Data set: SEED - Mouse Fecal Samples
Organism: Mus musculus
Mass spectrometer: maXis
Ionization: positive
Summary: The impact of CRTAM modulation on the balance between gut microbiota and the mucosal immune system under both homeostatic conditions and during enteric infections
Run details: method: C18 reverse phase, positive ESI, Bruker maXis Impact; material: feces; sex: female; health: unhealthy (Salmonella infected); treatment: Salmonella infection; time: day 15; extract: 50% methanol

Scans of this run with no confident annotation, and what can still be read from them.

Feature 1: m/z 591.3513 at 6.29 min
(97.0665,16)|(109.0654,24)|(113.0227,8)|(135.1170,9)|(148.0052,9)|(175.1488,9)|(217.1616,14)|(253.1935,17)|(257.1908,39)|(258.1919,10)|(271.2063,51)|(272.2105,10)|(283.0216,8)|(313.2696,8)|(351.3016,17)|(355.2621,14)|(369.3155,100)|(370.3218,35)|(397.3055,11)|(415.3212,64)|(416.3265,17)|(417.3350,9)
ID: Neutral losses: C6H8O6 to 415.3212. Low-mass fragments fit 135.1170 C10H15+, 109.0654 C7H9O+.

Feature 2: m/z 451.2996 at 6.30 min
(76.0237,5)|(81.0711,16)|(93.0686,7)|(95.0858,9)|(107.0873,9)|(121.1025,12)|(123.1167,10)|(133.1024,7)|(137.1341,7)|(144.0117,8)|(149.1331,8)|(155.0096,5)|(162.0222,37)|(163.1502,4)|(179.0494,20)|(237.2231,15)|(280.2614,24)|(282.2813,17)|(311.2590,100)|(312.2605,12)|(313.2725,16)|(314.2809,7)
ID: Low-mass fragments fit 149.1331 C11H17+, 133.1024 C10H13+, 123.1167 C9H15+, 121.1025 C9H13+, 95.0858 C7H11+.

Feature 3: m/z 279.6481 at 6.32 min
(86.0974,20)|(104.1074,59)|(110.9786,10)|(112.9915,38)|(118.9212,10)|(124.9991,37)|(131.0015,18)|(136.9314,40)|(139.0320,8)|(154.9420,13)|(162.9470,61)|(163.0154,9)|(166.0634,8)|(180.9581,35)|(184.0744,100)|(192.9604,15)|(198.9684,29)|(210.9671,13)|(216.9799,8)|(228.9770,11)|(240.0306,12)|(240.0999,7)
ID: Unknown.

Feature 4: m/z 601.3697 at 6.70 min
(104.1100,7)|(110.0731,6)|(162.9991,11)|(181.0147,6) C8H5O5+|(199.0218,81) C6H8NaO6+|(200.0266,6)|(217.0328,31) C6H10NaO7+|(313.1515,5)|(425.3415,100) C27H46NaO2+|(426.3428,32)|(427.2937,5)|(485.2753,10)|(486.2741,5)|(544.3455,7)|(601.3707,89) C33H54NaO8+ precursor
ID: Tentative composition C33H54NaO8+. This ion alone may not settle the call. Estimated probability 0.62.

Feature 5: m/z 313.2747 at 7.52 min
(69.0710,33) C5H9+|(79.0553,25) C6H7+|(81.0708,53) C6H9+|(83.0860,34) C6H11+|(91.0546,22) C7H7+|(93.0702,39) C7H9+|(95.0862,100) C7H11+|(97.1023,27) C7H13+|(105.0709,35) C8H9+|(107.0863,29) C8H11+|(109.1027,53)|(119.0864,41) C9H11+|(121.1030,55)|(133.1010,36) C10H13+|(135.1167,37) C10H15+|(147.1189,33)|(149.1333,17) C11H17+|(161.1327,19) C12H17+|(163.1479,21) C12H19+|(175.1486,25)|(245.2273,14) C18H29+ (loss of CH8O3)|(263.2402,18)
ID: C19H37O3+; most likely C19H36O3 as [M+H]+. No structure assigned. Estimated probability 0.78.
